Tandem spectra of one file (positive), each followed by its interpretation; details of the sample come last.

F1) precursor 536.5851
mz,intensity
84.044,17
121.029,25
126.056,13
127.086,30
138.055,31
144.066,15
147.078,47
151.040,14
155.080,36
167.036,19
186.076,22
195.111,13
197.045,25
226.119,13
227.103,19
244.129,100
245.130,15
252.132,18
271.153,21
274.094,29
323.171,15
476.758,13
Small ions: 144.066 C6H10NO3+, 84.044 C4H6NO+. Often a marker: 84.044 (glutamate or glutamine fragment); isomers are possible. Elutes at 1.9 min.

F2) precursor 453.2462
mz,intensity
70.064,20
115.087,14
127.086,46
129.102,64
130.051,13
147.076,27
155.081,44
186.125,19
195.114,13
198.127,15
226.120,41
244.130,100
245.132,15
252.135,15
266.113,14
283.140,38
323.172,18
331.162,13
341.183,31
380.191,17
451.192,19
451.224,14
Small ions: 155.081 C7H11N2O2+, 147.076 C5H11N2O3+, 129.102 C6H13N2O+, 115.087 C5H11N2O+. Elutes at 1.0 min.

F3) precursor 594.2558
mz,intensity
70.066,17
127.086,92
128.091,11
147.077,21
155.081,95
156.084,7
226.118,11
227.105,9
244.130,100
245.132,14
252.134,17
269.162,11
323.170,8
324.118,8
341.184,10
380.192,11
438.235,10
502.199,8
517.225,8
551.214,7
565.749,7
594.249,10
Small ions: 155.081 C7H11N2O2+, 147.077 C5H11N2O3+, 70.066 C4H8N+. Often a marker: 70.066 (proline immonium); isomers are possible. Elutes at 1.4 min.

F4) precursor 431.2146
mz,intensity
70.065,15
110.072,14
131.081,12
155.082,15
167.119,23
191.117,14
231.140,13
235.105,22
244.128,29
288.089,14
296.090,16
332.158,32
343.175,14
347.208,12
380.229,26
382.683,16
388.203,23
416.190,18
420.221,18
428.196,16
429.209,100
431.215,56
Small ions: 70.065 C4H8N+. Elutes at 1.2 min.

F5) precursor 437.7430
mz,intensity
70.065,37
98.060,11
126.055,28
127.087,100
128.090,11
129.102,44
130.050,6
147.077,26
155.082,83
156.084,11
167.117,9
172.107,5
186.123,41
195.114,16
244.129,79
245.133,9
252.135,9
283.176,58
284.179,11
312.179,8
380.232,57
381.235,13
Small ions: 172.107 C7H14N3O2+, 155.082 C7H11N2O2+, 130.050 C5H8NO3+, 127.087 C6H11N2O+, 126.055 C6H8NO2+, 70.065 C4H8N+. Often a marker: 70.065 (proline immonium); isomers are possible. Elutes at 2.0 min.

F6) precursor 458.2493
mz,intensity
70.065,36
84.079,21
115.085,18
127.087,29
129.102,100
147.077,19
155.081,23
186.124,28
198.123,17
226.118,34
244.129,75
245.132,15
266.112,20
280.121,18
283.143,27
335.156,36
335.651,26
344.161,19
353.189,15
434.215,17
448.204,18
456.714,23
Small ions: 147.077 C5H11N2O3+, 127.087 C6H11N2O+, 70.065 C4H8N+. Often a marker: 70.065 (proline immonium); isomers are possible. Elutes at 1.5 min.

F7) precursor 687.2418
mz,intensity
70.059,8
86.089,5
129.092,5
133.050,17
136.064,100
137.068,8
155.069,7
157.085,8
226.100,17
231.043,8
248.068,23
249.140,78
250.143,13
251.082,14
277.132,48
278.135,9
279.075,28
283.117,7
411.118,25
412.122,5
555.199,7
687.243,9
Small ions: 133.050 C5H9O4+, 129.092 C7H13O2+. Elutes at 2.9 min.

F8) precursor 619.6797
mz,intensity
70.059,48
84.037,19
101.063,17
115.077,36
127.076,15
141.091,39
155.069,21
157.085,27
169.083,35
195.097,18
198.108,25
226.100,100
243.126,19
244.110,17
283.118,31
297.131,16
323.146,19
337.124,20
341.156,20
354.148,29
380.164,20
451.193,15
Unassigned. Elutes at 2.9 min.

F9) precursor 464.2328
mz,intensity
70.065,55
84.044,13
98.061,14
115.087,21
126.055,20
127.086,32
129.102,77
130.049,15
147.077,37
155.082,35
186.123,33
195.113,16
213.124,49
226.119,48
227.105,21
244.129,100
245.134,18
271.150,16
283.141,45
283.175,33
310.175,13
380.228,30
Small ions: 147.077 C5H11N2O3+, 115.087 C5H11N2O+, 98.061 C5H8NO+, 84.044 C4H6NO+, 70.065 C4H8N+. Often a marker: 70.065 (proline immonium); isomers are possible. Elutes at 2.4 min.

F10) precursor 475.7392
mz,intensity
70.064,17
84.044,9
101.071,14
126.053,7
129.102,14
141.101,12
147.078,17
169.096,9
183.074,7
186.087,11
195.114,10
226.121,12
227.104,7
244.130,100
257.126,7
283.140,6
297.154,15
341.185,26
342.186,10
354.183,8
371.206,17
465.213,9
Small ions: 129.102 C6H13N2O+, 101.071 C4H9N2O+, 70.064 C4H8N+. Often a marker: 70.064 (proline immonium); isomers are possible. Elutes at 1.3 min.

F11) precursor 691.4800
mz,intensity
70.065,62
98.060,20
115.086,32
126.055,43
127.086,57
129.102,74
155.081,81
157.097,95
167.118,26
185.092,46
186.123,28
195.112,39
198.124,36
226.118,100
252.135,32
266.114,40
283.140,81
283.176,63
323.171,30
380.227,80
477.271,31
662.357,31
Small ions: 167.118 C9H15N2O+, 115.086 C5H11N2O+, 70.065 C4H8N+. Often a marker: 70.065 (proline immonium); isomers are possible. Elutes at 2.8 min.

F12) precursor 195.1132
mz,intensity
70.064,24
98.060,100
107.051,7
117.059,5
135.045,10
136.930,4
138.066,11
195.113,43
The ion is C10H15N2O2+. This scan alone may not settle the call. Elutes at 1.4 min.
Fragment ions: 70.064 C4H8N+; 98.060 C5H8NO+ loss of C5H7NO; 135.045 C8H7O2+ loss of C2H8N2; 195.113 C10H15N2O2+ precursor

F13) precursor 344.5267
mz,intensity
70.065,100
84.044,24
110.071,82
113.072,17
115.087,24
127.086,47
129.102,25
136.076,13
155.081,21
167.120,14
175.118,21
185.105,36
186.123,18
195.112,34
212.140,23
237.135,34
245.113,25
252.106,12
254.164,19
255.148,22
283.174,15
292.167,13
Small ions: 136.076 C8H10NO+, 115.087 C5H11N2O+, 113.072 C5H9N2O+, 110.071 C5H8N3+, 84.044 C4H6NO+, 70.065 C4H8N+. Often a marker: 110.071 (histidine immonium), 84.044 (glutamate or glutamine fragment), 70.065 (proline immonium); isomers are possible. Elutes at 2.2 min.

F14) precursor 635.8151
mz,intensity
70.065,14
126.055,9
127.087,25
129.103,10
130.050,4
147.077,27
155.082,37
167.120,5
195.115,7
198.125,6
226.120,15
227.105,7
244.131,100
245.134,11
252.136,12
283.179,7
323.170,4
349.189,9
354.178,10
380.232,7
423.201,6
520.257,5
Small ions: 129.103 C6H13N2O+, 127.087 C6H11N2O+, 126.055 C6H8NO2+, 70.065 C4H8N+. Elutes at 2.6 min.

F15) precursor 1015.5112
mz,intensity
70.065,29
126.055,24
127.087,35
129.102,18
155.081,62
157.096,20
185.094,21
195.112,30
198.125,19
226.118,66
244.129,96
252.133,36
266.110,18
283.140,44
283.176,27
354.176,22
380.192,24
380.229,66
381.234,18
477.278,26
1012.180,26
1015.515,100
Small ions: 127.087 C6H11N2O+, 126.055 C6H8NO2+, 70.065 C4H8N+. Often a marker: 70.065 (proline immonium); isomers are possible. Elutes at 2.8 min.

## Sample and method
Species: Homo sapiens
MS platform: maXis
Preparation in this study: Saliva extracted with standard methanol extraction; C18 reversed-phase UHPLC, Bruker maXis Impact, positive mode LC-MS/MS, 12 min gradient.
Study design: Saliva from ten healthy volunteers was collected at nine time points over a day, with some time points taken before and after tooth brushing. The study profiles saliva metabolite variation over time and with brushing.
This injection: time: time point 2; extract: methanol; material: saliva; treatment: after tooth brushing
Study: SEED - Saliva Metabolomics
